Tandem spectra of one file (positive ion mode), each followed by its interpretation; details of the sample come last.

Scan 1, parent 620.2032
85.0282 21 C4H5O2+
97.0282 100 C5H5O2+
115.0388 54 C5H7O3+
133.0493 39 C5H9O4+
143.0338 18 C6H7O4+
145.0494 18 C6H9O4+
171.0286 90 C7H7O5+
189.0393 59 C7H9O6+
247.0812 33 C10H15O7+
265.0915 44 C10H17O8+
What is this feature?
C22H38NO19+; most likely C22H34O19 as [M+NH4]+. No structure assigned. Likely class: Organooxygen compounds. RT 75 s.
Candidates for C22H34O19 [M+NH4]+, with the chance of each: Ribocitrin, O=C(O)CCC(CC(=O)O)(OC1OC(CO)C(OC2OC(CO)C(O)C2OC2OC(CO)C(O)C2O)C1O)C(=O)O: 0.43; O=C(O)CCC(CC(=O)O)(OC1OC(CO)C(OC2OC(CO)C(O)C2O)C1OC1OC(CO)C(O)C1O)C(=O)O: 0.11; other: 0.46

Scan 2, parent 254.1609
70.0647 18 C4H8N+ loss of C7H12N4O2
85.0280 8 C4H5O2+ loss of C7H15N5
98.0596 13 C5H8NO+ loss of C6H12N4O
124.0390 7 C6H6NO2+ loss of C5H14N4
124.0752 8 C7H10NO+ loss of C4H10N4O
125.0706 16 C6H9N2O+ loss of C5H11N3O
167.1177 19 C9H15N2O+ loss of C2H5N3O
194.1285 10 C10H16N3O+ loss of CH4N2O
195.1126 100 C10H15N2O2+ loss of CH5N3
254.1609 17 C11H20N5O2+ precursor
Annotation?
[M+H]+ of C11H19N5O2; a weak lead is Verpacamide A, NC(N)=NCCCC1NC(=O)C2CCCN2C1=O or something close to it. Likely class: Carboxylic acids and derivatives. RT 79 s.
Candidates for C11H19N5O2 [M+H]+, with the chance of each: Verpacamide A, NC(N)=NCCCC1NC(=O)C2CCCN2C1=O: 0.56; other: 0.44

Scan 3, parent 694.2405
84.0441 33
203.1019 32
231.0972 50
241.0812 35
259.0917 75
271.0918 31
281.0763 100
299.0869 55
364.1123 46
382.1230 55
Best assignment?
Fragments with one fitting formula: 84.0441 C4H6NO+. Often a marker: 84.0441 (glutamate or glutamine fragment); isomers are possible. Formula: undetermined. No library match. RT 77 s.

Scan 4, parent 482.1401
85.0279 11 C4H5O2+
152.0812 3 C7H10N3O+
242.0926 5 C13H12N3O2+
260.1020 15 C13H14N3O3+
288.0975 59 C14H14N3O4+ loss of C6H10O7
306.1078 21 C14H16N3O5+ loss of C6H8O6
334.1038 5 C15H16N3O6+ loss of C5H8O5
341.3026 3
352.1130 57 C15H18N3O7+ loss of C5H6O4
482.1395 100 C20H24N3O11+ precursor
Identity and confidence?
Ion formula probably C20H24N3O11+. Likely class: Organooxygen compounds. RT 79 s.
Candidates for C20H23N3O11 [M+H]+, with the chance of each: CCN(CC)C(=O)C(C#N)=Cc1cc(OC2OC(C(=O)O)C(O)C(O)C2O)c(O)c([N+](=O)[O-])c1: 0.36; other: 0.64

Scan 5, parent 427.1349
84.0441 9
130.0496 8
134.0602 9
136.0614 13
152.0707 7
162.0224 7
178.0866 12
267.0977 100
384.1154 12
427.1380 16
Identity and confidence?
Fragments with one fitting formula: 152.0707 C8H10NO2+, 136.0614 C5H6N5+, 130.0496 C5H8NO3+, 84.0441 C4H6NO+. Formula: undetermined. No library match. RT 75 s.

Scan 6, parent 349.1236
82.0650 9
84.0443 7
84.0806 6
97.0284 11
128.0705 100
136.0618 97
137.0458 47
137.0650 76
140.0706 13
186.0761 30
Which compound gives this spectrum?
The ion is C13H21N2O9+. This scan alone may not settle the call. RT 65 s.

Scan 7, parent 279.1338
83.0489 15 C5H7O+ loss of C9H12N2O3
121.0763 16 C7H9N2+ loss of C7H10O4
139.0865 48 C7H11N2O+ loss of C7H8O3
173.1076 34 C11H13N2+ loss of C3H6O4
177.1024 36 C10H13N2O+ loss of C4H6O3
187.1232 24 C12H15N2+ loss of C2H4O4
215.1182 25 C13H15N2O+ loss of CH2O2 + H2O
219.0574 55
233.1290 35 C13H17N2O2+ loss of CH2O2
279.1346 100 C14H19N2O4+ precursor
What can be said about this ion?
Ion formula probably C14H19N2O4+. RT 80 s.

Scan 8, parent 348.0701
84.0440 84 C4H6NO+
84.0803 33 C5H10N+
85.0280 51 C4H5O2+
114.0546 37 C5H8NO2+
130.0494 34 C5H8NO3+
136.0614 33 C5H6N5+
142.0496 39 C6H8NO3+
156.0650 37
157.0684 27
230.0658 100
Identity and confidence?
The ion is C10H15N5O7P+. This scan alone may not settle the call. RT 66 s.

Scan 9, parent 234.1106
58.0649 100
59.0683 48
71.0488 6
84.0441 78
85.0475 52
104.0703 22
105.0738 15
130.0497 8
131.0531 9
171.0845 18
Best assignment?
Fragments with one fitting formula: 130.0497 C5H8NO3+, 104.0703 C4H10NO2+, 84.0441 C4H6NO+, 71.0488 C4H7O+, 58.0649 C3H8N+. Often a marker: 84.0441 (glutamate or glutamine fragment); isomers are possible. Formula: undetermined. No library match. RT 70 s.

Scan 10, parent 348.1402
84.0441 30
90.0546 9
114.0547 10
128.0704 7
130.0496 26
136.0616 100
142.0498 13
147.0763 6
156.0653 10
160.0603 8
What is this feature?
Ion formula probably C13H22N3O8+. RT 66 s.

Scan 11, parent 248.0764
55.0177 10 C3H3O+ loss of C6H11NO6
56.0493 6 C3H6N+ loss of C6H8O7
73.0281 8 C3H5O2+ loss of C6H9NO5
84.0441 100 C4H6NO+ loss of C5H8O6
85.0280 5 C4H5O2+ loss of C5H9NO5
101.0230 25 C4H5O3+ loss of C5H9NO4
102.0546 25 C4H8NO2+ loss of C5H6O5
130.0496 36 C5H8NO3+ loss of C4H6O4
138.0548 55 C7H8NO2+ loss of C2H6O5
166.0499 6 C8H8NO3+ loss of CH6O4
What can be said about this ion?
[M+H]+ of C9H13NO7; best candidate, uncertain: N(2)-Succinylglutamate, O=C(O)CCC(=O)NC(CCC(=O)O)C(=O)O. RT 72 s.
Candidates for C9H13NO7 [M+H]+, with the chance of each: N(2)-Succinylglutamate, O=C(O)CCC(=O)NC(CCC(=O)O)C(=O)O: 0.64; other: 0.36

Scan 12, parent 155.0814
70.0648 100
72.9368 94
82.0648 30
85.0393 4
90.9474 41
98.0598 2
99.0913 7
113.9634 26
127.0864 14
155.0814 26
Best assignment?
Likely Cyclo-prolylglycine, O=C1NCC(=O)N2CCCC12 or a close isomer (C7H10N2O2, [M+H]+). RT 80 s.

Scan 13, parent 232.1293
70.0648 100 C4H8N+ loss of C5H10N2O4
84.0441 10 C4H6NO+ loss of C5H12N2O3
86.0597 32 C4H8NO+ loss of C5H10N2O3
87.0437 28 C4H7O2+ loss of C5H11N3O2
98.0598 7 C5H8NO+ loss of C4H10N2O3
113.0707 23 C5H9N2O+ loss of C4H9NO3
114.0546 34 C5H8NO2+ loss of C4H10N2O2
115.0863 37 C5H11N2O+ loss of C4H7NO3
146.0921 14 C5H12N3O2+ loss of C4H6O2
159.0762 19 C6H11N2O3+ loss of C3H7NO
What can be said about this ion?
C9H18N3O4+; most likely C9H17N3O4 as [M+H]+. No structure assigned. Likely class: Carboxylic acids and derivatives. RT 78 s.

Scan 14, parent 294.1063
84.0446 10 C4H6NO+
85.0286 7 C4H5O2+
138.0536 7
155.0441 5 C6H7N2O3+ loss of C5H10NNaO2
164.0720 6
179.0435 9
180.0279 16 C8H6NO4+ loss of C3H11N2NaO
197.0545 100 C8H9N2O4+ loss of C3H8NNaO
237.0863 9 C11H13N2O4+ loss of H4NNaO
294.1085 28 C11H17N3NaO5+ precursor
What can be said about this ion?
C11H17N3NaO5+; most likely C11H17N3O5 as [M+Na]+. No structure assigned. This ion alone may not settle the call. RT 84 s.

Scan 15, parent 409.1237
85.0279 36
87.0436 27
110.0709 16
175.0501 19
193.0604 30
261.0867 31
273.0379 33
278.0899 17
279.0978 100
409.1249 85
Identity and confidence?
Formula candidates: C18H21N2O9+ 0.72. If right, neutral C18H20N2O9, [M+H]+. If C18H21N2O9+: peaks explained: 279.0978 C13H15N2O5+, 273.0379 C14H9O6+, 261.0867 C13H13N2O4+, 193.0604 C9H9N2O3+, 175.0501 C9H7N2O2+, 87.0436 C4H7O2+, 85.0279 C4H5O2+. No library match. RT 80 s.

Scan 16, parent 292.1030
84.0442 50 C4H6NO+
99.0440 30 C5H7O2+ loss of C6H11NO6
102.0548 18 C4H8NO2+ loss of C7H10O6
128.0706 93 C6H10NO2+ loss of C5H8O6
129.0740 100
130.0499 36 C5H8NO3+ loss of C6H10O5
140.0706 73 C7H10NO2+ loss of C4H8O6
148.0606 36 C5H10NO4+ loss of C6H8O4
186.0764 28 C8H12NO4+ loss of C3H6O4
192.0657 47 C10H10NO3+ loss of CH8O5
Which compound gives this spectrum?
The ion is C11H18NO8+. Likely class: Carboxylic acids and derivatives. RT 64 s.

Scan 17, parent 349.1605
84.0441 100 C4H6NO+
84.0805 65 C5H10N+
102.0546 19 C4H8NO2+
114.0547 34 C5H8NO2+
126.0911 47 C7H12NO+
128.0703 32 C6H10NO2+
130.0496 39 C5H8NO3+
142.0497 35 C6H8NO3+
148.0603 32 C5H10NO4+
156.0652 73 C7H10NO3+ loss of C7H15NO5
Identity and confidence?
Ion formula probably C14H25N2O8+. RT 66 s.

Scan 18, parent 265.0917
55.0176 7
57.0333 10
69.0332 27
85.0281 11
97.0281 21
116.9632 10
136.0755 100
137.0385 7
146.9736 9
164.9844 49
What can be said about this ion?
Neutral losses: C6H12O6 to 85.0281. Fragments with one fitting formula: 136.0755 C8H10NO+, 97.0281 C5H5O2+, 85.0281 C4H5O2+, 69.0332 C4H5O+, 57.0333 C3H5O+, 55.0176 C3H3O+. Often a marker: 136.0755 (tyrosine immonium); isomers are possible. Formula: undetermined. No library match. RT 75 s.

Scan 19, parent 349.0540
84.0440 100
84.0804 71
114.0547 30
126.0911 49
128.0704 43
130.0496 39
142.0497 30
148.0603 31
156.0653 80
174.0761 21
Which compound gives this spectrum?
Formula candidates: C10H14N4O8P+ 0.75. If right, neutral C10H13N4O8P, [M+H]+. If C10H14N4O8P+: assigned ions: 174.0761 C7H12NO4+, 156.0653 C7H10NO3+, 148.0603 C5H10NO4+, 142.0497 C6H8NO3+, 130.0496 C5H8NO3+, 128.0704 C6H10NO2+, 126.0911 C7H12NO+, 114.0547 C5H8NO2+, 84.0804 C5H10N+, 84.0440 C4H6NO+. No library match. RT 66 s.

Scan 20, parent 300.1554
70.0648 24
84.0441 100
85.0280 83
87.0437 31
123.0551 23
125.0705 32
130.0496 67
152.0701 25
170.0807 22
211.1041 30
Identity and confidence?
Formula candidates: C13H22N3O5+ 0.69. If right, neutral C13H21N3O5, [M+H]+. If C13H22N3O5+: peaks explained: 170.0807 C8H12NO3+, 152.0701 C8H10NO2+, 130.0496 C5H8NO3+, 125.0705 C6H9N2O+, 123.0551 C6H7N2O+, 87.0437 C4H7O2+, 85.0280 C4H5O2+, 84.0441 C4H6NO+, 70.0648 C4H8N+. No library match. RT 65 s.

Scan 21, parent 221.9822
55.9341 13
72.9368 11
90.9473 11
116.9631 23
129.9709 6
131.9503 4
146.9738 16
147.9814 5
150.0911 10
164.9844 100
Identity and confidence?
Likely inorganic or metal-containing ion. RT 71 s.

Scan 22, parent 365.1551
81.0332 36 C5H5O+
84.0442 41 C4H6NO+
100.0390 45 C4H6NO2+
104.0703 29 C4H10NO2+
114.0547 68 C5H8NO2+
142.0497 100 C6H8NO3+
160.0602 96 C6H10NO4+
170.0811 82 C8H12NO3+ loss of C6H13NO6
216.0870 51 C9H14NO5+ loss of C5H11NO4
244.0819 31 C10H14NO6+ loss of C4H11NO3
Which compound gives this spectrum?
Ion formula probably C14H25N2O9+. This ion alone may not settle the call. RT 74 s.

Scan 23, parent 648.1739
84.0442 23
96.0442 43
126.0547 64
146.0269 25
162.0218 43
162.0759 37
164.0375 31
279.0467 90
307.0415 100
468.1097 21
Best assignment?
Neutral losses: C6H12O6 to 468.1097. Fragments with one fitting formula: 162.0759 C6H12NO4+, 126.0547 C6H8NO2+, 96.0442 C5H6NO+, 84.0442 C4H6NO+. Often a marker: 84.0442 (glutamate or glutamine fragment); isomers are possible. Formula: undetermined. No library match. RT 75 s.

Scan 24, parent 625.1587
155.0313 4 C5H8NaO4+
287.0736 48 C10H16NaO8+
305.0843 5 C10H18NaO9+
419.1154 100 C15H24NaO12+
437.1262 16 C15H26NaO13+ loss of C7H8O6
493.1152 2
625.1571 21 C22H34NaO19+ precursor
Identity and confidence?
C22H34NaO19+; most likely C22H34O19 as [M+Na]+. No structure assigned. Likely class: Organooxygen compounds. RT 73 s.
Candidates for C22H34O19 [M+Na]+, with the chance of each: Ribocitrin, O=C(O)CCC(CC(=O)O)(OC1OC(CO)C(OC2OC(CO)C(O)C2OC2OC(CO)C(O)C2O)C1O)C(=O)O: 0.46; O=C(O)CCC(CC(=O)O)(OC1OC(CO)C(OC2OC(CO)C(O)C2O)C1OC1OC(CO)C(O)C1O)C(=O)O: 0.18; other: 0.36

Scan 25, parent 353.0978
84.0441 33 C4H6NO+
130.0497 29 C5H8NO3+
134.0600 100 C8H8NO+
150.0526 49
162.0549 60 C9H8NO2+ loss of C6H9NO6
180.0657 53 C9H10NO3+ loss of C6H7NO5
192.0631 51
208.0606 30 C10H10NO4+ loss of C5H7NO4
210.0743 29
255.0954 72
What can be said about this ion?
Ion formula probably C15H17N2O8+. This scan alone may not settle the call. RT 82 s.

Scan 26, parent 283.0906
84.0440 21 C4H6NO+ loss of C6H10NNaO5
108.0440 14 C6H6NO+ loss of C4H10NNaO5
109.0757 54 C6H9N2+ loss of C4H7NaO6
126.0546 24 C6H8NO2+ loss of C4H8NNaO4
154.0493 20 C7H8NO3+ loss of C3H8NNaO3
172.0605 18 C7H10NO4+ loss of C3H6NNaO2
194.0421 46 C7H9NNaO4+ loss of C3H7NO2
212.0529 100 C7H11NNaO5+ loss of C3H5NO
237.0870 20
283.0908 54 C10H16N2NaO6+ precursor
Best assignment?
C10H16N2NaO6+; most likely C10H16N2O6 as [M+Na]+. No structure assigned. This ion alone may not settle the call. RT 79 s.

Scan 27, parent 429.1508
84.0442 8 C4H6NO+
110.0599 4 C6H8NO+
114.0549 3
138.0549 44 C7H8NO2+
156.0653 10 C7H10NO3+
184.0604 24 C8H10NO4+
202.0707 100 C8H12NO5+
Which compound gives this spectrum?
Ion formula probably C18H25N2O10+. RT 82 s.

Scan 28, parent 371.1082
74.0057 18
85.0282 61 C4H5O2+
162.0217 100
177.0657 32 C9H9N2O2+ loss of C6H10O7
195.0761 26 C9H11N2O3+ loss of C6H8O6
208.0272 66
223.0715 23 C10H11N2O4+ loss of C5H8O5
237.0867 18 C11H13N2O4+ loss of C4H6O5
241.0816 98 C10H13N2O5+ loss of C5H6O4
371.1073 34 C15H19N2O9+ precursor
Which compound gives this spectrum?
C15H19N2O9+; most likely C15H18N2O9 as [M+H]+. No structure assigned. This scan alone may not settle the call. RT 74 s.

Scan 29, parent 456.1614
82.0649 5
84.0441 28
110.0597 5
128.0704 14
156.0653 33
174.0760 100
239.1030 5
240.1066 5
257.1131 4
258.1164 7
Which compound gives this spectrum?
Formula candidates: C19H26N3O10+ 0.66. If right, neutral C19H25N3O10, [M+H]+. If C19H26N3O10+: assigned ions: 257.1131 C11H17N2O5+, 240.1066 C8H18NO7+, 239.1030 C11H15N2O4+, 174.0760 C7H12NO4+, 156.0653 C7H10NO3+, 128.0704 C6H10NO2+, 110.0597 C6H8NO+, 84.0441 C4H6NO+, 82.0649 C5H8N+. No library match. RT 73 s.

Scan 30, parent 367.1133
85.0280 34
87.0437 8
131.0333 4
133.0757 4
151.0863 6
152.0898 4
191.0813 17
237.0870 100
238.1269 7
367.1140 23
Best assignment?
Neutral losses: C6H8O6 to 191.0813. Fragments with one fitting formula: 151.0863 C8H11N2O+, 87.0437 C4H7O2+, 85.0280 C4H5O2+. Formula: undetermined. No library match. RT 70 s.

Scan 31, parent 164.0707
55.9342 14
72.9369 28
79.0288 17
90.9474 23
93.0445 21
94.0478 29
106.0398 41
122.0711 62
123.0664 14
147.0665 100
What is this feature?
Ion formula probably C9H10NO2+. RT 70 s.

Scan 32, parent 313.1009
84.0446 28 C4H6NO+
85.0287 64 C4H5O2+
87.0443 33 C4H7O2+
137.0717 61
138.0557 26 C7H8NO2+ loss of C4H10NNaO5
182.0698 28
183.0777 100
194.0434 26
212.0545 45 C9H10NO5+ loss of C2H8NNaO2
313.1043 49
What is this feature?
Ion formula probably C11H18N2NaO7+. This ion alone may not settle the call. RT 72 s.

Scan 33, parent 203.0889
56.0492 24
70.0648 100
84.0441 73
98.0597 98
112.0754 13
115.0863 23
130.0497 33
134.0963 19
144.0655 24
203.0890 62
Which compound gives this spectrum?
Fragments with one fitting formula: 144.0655 C6H10NO3+, 130.0497 C5H8NO3+, 112.0754 C6H10NO+, 98.0597 C5H8NO+, 84.0441 C4H6NO+, 70.0648 C4H8N+, 56.0492 C3H6N+. Often a marker: 84.0441 (glutamate or glutamine fragment), 70.0648 (proline immonium); isomers are possible. Formula: undetermined. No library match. RT 69 s.

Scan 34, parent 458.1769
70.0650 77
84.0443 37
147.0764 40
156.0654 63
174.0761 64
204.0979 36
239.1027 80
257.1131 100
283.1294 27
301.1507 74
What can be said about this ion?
Formula candidates: C19H28N3O10+ 0.81. If right, neutral C19H27N3O10, [M+H]+. If C19H28N3O10+: assigned ions: 283.1294 C13H19N2O5+, 257.1131 C11H17N2O5+, 239.1027 C11H15N2O4+, 204.0979 C7H14N3O4+, 174.0761 C7H12NO4+, 156.0654 C7H10NO3+, 147.0764 C5H11N2O3+, 84.0443 C4H6NO+, 70.0650 C4H8N+. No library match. RT 86 s.

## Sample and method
Organism: Amycolatopsis japonicum
Mass spectrometer: Orbitrap ID-X
Preparation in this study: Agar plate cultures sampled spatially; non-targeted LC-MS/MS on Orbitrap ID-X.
Setting: agar plate
Study: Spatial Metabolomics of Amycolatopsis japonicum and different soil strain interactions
